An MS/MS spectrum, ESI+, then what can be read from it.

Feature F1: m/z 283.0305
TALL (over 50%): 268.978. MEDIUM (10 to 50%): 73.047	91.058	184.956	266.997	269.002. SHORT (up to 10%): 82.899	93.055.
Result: Likely inorganic or metal-containing ion. A better scan would help confirm this. RT = 1.9 min

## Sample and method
Acquired on: Q Exactive HF
Preparation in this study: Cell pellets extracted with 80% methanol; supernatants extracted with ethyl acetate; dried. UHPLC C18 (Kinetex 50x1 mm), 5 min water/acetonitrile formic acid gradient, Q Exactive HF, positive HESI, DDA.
Run details: method: C18 LC-MS positive mode, Q Exactive HF, DDA; run type: pooled QC
Title: Botrytis-Bacillus - Interaction
